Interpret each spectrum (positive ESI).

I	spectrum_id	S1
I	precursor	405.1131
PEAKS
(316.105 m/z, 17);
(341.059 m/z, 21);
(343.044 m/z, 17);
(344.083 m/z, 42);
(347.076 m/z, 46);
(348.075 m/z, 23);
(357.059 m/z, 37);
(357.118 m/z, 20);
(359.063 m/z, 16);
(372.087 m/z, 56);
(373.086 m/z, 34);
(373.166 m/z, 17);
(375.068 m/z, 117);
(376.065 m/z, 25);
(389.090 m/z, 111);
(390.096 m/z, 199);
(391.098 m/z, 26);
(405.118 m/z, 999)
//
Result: Losses from the precursor: CH4O to 373.086. [M+H]+ of C20H20O9; a weak lead is 5,3'-Dihydroxy-3,6,7,4',5'-pentamethoxyflavone, COc1cc(-c2oc3cc(OC)c(OC)c(O)c3c(=O)c2OC)cc(O)c1OC or something close to it. Class: Flavonoids. Elutes at 12.0 min.

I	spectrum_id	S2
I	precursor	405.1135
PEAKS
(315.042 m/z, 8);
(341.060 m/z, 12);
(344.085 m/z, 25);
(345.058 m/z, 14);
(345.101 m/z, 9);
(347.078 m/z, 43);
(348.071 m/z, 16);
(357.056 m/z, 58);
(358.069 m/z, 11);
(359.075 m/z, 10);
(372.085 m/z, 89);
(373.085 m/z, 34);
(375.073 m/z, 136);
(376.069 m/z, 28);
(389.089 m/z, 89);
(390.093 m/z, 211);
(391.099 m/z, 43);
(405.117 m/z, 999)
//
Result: [M+H]+ of C20H20O9; a weak lead is 5,3'-Dihydroxy-3,6,7,4',5'-pentamethoxyflavone, COc1cc(-c2oc3cc(OC)c(OC)c(O)c3c(=O)c2OC)cc(O)c1OC or something close to it. Elutes at 12.0 min.

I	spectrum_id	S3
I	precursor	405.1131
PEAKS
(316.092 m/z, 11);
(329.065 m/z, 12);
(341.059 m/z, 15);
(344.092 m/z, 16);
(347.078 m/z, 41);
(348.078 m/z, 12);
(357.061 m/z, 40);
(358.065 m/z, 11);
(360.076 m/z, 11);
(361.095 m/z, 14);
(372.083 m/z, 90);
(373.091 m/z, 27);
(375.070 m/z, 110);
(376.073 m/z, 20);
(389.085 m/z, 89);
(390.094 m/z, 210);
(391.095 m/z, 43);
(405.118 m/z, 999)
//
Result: Losses from the precursor: CH4O to 373.091. Fragment formulas: 389.085 C19H17O9+, 375.070 C18H15O9+, 357.061 C18H13O8+, 347.078 C17H15O8+. [M+H]+ of C20H20O9; a weak lead is 5,3'-Dihydroxy-3,6,7,4',5'-pentamethoxyflavone, COc1cc(-c2oc3cc(OC)c(OC)c(O)c3c(=O)c2OC)cc(O)c1OC or something close to it. Elutes at 12.0 min.

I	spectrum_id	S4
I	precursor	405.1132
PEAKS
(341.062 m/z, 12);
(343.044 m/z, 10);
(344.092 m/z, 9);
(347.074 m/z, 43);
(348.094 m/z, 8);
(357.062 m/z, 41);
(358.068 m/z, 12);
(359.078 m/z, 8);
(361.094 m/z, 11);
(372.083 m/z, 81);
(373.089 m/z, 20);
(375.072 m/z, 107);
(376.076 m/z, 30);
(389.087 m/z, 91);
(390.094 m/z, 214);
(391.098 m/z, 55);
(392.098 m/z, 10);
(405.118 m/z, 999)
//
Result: [M+H]+ of C20H20O9; a weak lead is 5,3'-Dihydroxy-3,6,7,4',5'-pentamethoxyflavone, COc1cc(-c2oc3cc(OC)c(OC)c(O)c3c(=O)c2OC)cc(O)c1OC or something close to it. Elutes at 12.0 min.

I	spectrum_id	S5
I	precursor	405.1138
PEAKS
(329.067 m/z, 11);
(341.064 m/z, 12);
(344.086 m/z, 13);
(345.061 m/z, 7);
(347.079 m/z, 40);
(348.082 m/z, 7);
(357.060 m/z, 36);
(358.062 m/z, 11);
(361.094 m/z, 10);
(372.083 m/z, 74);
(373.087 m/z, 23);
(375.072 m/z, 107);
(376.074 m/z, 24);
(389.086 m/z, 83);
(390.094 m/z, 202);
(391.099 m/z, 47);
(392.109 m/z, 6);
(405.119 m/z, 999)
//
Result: [M+H]+ of C20H20O9; a weak lead is 5,3'-Dihydroxy-3,6,7,4',5'-pentamethoxyflavone, COc1cc(-c2oc3cc(OC)c(OC)c(O)c3c(=O)c2OC)cc(O)c1OC or something close to it. Class: Flavonoids. Elutes at 12.1 min.

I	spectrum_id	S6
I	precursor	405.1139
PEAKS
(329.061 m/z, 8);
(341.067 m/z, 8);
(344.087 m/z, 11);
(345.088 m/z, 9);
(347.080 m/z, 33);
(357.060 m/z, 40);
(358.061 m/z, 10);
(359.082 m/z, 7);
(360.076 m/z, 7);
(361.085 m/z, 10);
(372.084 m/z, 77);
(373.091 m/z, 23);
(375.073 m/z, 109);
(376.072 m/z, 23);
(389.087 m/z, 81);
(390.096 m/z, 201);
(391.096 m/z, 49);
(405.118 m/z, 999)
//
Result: Losses from the precursor: CH4O to 373.091. [M+H]+ of C20H20O9; a weak lead is 5,3'-Dihydroxy-3,6,7,4',5'-pentamethoxyflavone, COc1cc(-c2oc3cc(OC)c(OC)c(O)c3c(=O)c2OC)cc(O)c1OC or something close to it. Elutes at 12.1 min.

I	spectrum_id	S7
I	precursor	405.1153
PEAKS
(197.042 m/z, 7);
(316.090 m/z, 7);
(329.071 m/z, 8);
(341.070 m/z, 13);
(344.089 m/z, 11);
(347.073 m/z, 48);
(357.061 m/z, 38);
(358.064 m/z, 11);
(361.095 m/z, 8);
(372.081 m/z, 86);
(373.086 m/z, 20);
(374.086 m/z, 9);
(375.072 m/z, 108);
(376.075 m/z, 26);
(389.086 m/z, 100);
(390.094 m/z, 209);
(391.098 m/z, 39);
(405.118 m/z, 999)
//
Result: [M+H]+ of C20H20O9; a weak lead is 5,3'-Dihydroxy-3,6,7,4',5'-pentamethoxyflavone, COc1cc(-c2oc3cc(OC)c(OC)c(O)c3c(=O)c2OC)cc(O)c1OC or something close to it. Elutes at 12.1 min.

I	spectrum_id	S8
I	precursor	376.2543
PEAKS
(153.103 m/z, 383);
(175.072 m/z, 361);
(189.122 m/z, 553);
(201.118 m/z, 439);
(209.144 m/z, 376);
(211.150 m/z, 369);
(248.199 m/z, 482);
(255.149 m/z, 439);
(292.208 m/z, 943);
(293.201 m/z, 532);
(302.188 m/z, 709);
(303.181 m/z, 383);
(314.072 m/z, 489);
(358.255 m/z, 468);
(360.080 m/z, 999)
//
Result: Best ion formula, uncertain: C21H34N3O3+. A better scan would help confirm this. Elutes at 12.8 min.

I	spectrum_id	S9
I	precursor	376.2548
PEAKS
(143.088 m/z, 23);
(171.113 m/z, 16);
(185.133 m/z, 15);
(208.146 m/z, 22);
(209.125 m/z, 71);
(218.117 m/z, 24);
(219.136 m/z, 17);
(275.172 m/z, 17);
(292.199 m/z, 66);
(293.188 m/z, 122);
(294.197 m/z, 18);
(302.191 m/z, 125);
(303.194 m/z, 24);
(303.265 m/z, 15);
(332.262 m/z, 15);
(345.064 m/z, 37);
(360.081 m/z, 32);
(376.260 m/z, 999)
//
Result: Best ion formula, uncertain: C21H34N3O3+. A better scan would help confirm this. Elutes at 12.8 min.

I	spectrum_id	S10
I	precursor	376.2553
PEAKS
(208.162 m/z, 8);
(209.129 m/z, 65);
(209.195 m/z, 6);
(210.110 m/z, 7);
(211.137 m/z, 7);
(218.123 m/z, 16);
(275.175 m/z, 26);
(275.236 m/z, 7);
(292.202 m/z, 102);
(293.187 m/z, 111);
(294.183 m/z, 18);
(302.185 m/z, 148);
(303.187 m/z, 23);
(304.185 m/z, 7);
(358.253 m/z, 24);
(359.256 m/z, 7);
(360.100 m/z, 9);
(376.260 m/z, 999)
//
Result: Likely CC(C)(C)C(=O)Nc1cc(NC(=O)C(C)(C)C)cc(NC(=O)C(C)(C)C)c1 (C21H33N3O3, [M+H]+). Elutes at 12.8 min.
Candidates for C21H33N3O3 [M+H]+, with the chance of each: CC(C)(C)C(=O)Nc1cc(NC(=O)C(C)(C)C)cc(NC(=O)C(C)(C)C)c1 (0.75); not listed (0.25)

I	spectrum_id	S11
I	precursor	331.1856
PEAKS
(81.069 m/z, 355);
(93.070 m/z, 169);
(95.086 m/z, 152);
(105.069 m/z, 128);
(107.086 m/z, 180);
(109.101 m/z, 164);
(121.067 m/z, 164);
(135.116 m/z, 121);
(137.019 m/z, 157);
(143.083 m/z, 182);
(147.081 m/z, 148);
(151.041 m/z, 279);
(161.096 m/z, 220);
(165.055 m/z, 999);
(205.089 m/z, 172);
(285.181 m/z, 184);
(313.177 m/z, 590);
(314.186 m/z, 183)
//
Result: Losses from the precursor: H2O to 313.177, CH2O2 to 285.181. Best ion formula, uncertain: C20H27O4+. A better scan would help confirm this. Elutes at 12.8 min.

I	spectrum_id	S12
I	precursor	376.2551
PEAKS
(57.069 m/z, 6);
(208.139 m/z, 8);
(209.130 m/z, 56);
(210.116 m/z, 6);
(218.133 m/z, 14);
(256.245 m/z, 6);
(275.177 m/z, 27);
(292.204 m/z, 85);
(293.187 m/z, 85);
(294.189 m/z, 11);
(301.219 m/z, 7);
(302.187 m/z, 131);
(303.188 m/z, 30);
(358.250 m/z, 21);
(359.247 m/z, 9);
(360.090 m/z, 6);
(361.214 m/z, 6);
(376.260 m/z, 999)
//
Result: Fragments: 358.250 C21H32N3O2+, 302.187 C17H24N3O2+, 275.177 C16H23N2O2+, 209.130 C11H17N2O2+. Likely CC(C)(C)C(=O)Nc1cc(NC(=O)C(C)(C)C)cc(NC(=O)C(C)(C)C)c1 (C21H33N3O3, [M+H]+). Elutes at 12.8 min.
Candidates for C21H33N3O3 [M+H]+, with the chance of each: CC(C)(C)C(=O)Nc1cc(NC(=O)C(C)(C)C)cc(NC(=O)C(C)(C)C)c1 (0.75); not listed (0.25)

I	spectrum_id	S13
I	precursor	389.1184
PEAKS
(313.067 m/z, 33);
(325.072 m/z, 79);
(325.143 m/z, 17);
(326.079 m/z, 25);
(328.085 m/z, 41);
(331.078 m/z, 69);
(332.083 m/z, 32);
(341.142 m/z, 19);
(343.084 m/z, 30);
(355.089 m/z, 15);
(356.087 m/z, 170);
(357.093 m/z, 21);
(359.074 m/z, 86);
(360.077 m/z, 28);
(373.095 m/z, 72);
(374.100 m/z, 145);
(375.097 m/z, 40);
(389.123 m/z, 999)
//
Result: [M+H]+ of C20H20O8; a weak lead is Artemetin, COc1ccc(-c2oc3cc(OC)c(OC)c(O)c3c(=O)c2OC)cc1OC or something close to it. Elutes at 13.2 min.
Candidates for C20H20O8 [M+H]+, with the chance of each: Artemetin, COc1ccc(-c2oc3cc(OC)c(OC)c(O)c3c(=O)c2OC)cc1OC (0.33); not listed (0.67)

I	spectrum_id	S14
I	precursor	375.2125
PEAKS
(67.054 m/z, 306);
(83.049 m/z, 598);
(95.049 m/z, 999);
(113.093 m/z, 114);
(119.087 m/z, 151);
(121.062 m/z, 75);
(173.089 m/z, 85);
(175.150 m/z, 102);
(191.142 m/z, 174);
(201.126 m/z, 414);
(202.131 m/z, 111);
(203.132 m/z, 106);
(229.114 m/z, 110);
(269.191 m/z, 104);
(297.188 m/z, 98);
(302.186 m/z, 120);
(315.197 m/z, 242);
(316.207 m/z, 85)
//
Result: Main product ions: 201.126 C14H17O+, 95.049 C6H7O+, 83.049 C5H7O+, 67.054 C5H7+. Best ion formula, uncertain: C22H31O5+. Elutes at 13.2 min.

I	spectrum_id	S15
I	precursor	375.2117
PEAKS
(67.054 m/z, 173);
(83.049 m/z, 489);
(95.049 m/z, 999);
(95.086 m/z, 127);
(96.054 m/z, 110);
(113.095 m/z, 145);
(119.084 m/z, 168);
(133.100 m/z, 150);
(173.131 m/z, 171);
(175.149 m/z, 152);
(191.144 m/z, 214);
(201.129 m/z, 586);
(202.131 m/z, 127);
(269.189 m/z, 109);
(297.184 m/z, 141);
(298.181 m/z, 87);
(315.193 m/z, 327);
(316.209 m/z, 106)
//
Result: Losses from the precursor: C2H4O2 to 315.193. [M+H-2H2O]+ of C22H34O7; a weak lead is Forskolin, C=CC1(C)CC(=O)C2(O)C(C)(O1)C(OC(C)=O)C(O)C1C(C)(C)CCC(O)C12C or something close to it. Class: Prenol lipids. Elutes at 13.2 min.
Candidates, with the chance of each: Forskolin, C=CC1(C)CC(=O)C2(O)C(C)(O1)C(OC(C)=O)C(O)C1C(C)(C)CCC(O)C12C as [M+H-2H2O]+ (0.36); C=CC1(C)CC(=O)C2(O)C(C)(O1)C(OC(C)=O)C=C1C(C)(C)CCC(O)C12C as [M+H-H2O]+ (0.14); Isoforskolin, C=CC1(C)CC(=O)C2(O)C(C)(O1)C(O)C(OC(C)=O)C1C(C)(C)CCC(O)C12C as [M+H-2H2O]+ (0.11); not listed (0.39)

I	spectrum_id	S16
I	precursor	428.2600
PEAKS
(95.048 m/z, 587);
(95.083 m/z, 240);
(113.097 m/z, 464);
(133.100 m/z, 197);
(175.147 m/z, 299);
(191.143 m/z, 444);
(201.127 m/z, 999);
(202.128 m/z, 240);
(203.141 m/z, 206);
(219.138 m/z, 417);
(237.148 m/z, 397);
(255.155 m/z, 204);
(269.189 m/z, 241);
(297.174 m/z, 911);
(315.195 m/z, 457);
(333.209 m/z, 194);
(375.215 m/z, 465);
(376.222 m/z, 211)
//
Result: Composition C22H38NO7+; not identified further. A better scan would help confirm this. Elutes at 13.2 min.

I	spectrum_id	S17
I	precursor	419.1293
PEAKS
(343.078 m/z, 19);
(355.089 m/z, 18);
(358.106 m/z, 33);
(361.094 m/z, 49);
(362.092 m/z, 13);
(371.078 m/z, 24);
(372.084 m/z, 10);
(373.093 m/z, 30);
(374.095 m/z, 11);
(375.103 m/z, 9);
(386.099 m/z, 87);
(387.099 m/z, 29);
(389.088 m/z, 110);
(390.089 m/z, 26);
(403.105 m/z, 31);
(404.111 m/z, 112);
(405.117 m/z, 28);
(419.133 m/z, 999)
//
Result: Likely iron adduct ion: FeC16H29NO8+. Elutes at 13.7 min.

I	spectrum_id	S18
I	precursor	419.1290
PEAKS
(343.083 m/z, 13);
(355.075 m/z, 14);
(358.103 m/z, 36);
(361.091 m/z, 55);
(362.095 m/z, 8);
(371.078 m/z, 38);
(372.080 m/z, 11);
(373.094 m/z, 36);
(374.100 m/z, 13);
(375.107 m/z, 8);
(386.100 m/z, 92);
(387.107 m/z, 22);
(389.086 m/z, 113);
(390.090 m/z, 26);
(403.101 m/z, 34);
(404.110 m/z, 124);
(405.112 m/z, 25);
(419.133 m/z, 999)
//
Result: Likely iron adduct ion: FeC16H29NO8+. Elutes at 13.7 min.

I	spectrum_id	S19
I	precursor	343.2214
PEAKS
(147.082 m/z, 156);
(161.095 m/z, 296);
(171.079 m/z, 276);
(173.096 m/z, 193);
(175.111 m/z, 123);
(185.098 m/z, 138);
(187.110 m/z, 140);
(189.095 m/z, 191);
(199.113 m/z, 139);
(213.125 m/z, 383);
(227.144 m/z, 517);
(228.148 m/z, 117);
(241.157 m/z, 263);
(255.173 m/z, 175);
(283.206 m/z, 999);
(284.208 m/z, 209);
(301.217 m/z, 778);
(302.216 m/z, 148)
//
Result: Best ion formula, uncertain: C17H31N2O5+. The call may need more than this one scan. Elutes at 13.8 min.

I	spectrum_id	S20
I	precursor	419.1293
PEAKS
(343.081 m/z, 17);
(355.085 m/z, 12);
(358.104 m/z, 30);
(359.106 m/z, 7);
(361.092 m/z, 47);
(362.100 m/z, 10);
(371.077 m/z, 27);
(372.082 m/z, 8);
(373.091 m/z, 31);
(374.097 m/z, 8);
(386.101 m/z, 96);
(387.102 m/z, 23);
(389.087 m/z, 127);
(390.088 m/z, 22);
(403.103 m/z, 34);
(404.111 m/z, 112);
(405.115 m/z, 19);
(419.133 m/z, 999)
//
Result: Likely iron adduct ion: FeC16H29NO8+. Elutes at 13.8 min.

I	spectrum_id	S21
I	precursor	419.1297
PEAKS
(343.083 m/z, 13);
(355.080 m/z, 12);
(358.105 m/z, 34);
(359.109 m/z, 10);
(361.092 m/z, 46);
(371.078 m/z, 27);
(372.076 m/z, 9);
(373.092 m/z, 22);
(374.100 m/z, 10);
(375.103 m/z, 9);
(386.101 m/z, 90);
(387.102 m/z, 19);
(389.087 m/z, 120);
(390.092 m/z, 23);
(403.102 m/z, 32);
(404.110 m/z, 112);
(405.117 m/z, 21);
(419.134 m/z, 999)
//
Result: Likely iron adduct ion: FeC16H29NO8+. Elutes at 13.8 min.

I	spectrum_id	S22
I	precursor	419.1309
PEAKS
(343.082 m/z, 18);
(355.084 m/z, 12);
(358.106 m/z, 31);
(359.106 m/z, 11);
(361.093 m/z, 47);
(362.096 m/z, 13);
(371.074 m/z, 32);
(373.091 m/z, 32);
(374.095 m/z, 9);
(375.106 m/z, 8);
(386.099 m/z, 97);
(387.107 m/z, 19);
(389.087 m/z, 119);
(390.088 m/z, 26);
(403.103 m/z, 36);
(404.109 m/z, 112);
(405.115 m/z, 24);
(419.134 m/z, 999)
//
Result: Likely iron adduct ion: FeC16H29NO8+. Elutes at 13.8 min.

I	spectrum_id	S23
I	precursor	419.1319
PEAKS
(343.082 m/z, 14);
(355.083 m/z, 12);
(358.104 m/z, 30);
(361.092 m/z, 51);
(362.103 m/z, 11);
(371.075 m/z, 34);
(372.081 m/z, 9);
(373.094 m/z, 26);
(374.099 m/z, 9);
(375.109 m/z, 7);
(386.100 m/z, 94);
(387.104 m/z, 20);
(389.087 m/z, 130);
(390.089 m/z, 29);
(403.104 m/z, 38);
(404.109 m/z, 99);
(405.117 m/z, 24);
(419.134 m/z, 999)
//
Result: Likely iron adduct ion: FeC16H29NO8+. Elutes at 13.8 min.

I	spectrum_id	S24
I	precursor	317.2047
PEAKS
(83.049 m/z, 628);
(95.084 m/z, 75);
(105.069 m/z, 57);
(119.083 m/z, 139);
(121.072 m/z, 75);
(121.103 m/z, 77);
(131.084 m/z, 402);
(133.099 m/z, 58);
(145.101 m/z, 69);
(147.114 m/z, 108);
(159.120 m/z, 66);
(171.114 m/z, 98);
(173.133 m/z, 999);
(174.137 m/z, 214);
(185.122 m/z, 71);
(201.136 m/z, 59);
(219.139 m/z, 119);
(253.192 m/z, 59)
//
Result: Best ion formula, uncertain: C15H29N2O5+. The call may need more than this one scan. Elutes at 14.6 min.

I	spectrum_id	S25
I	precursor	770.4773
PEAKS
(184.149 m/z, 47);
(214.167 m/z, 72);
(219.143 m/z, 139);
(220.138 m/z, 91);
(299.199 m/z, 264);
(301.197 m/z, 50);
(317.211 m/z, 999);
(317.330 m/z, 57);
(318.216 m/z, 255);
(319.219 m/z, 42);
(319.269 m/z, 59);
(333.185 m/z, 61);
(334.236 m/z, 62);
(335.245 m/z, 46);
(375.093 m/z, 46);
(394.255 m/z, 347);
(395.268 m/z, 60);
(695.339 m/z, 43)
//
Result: Main product ions: 334.236 C20H32NO3+, 317.211 C20H29O3+, 299.199 C20H27O2+. Best ion formula, uncertain: C44H68NO10+. Elutes at 14.6 min.

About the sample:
Source: Eremophila obliquisepala
Acquired on: micrOTOF-Q II
Study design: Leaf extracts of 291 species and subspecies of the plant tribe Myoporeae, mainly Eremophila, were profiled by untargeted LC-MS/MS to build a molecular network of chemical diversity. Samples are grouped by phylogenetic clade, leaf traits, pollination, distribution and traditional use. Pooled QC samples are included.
Sample: material: leaf extract; setting: eremean; phylogenetic clade: h12
Dataset: Plant tribe Myoporeae: 291 species and subspecies
MassIVE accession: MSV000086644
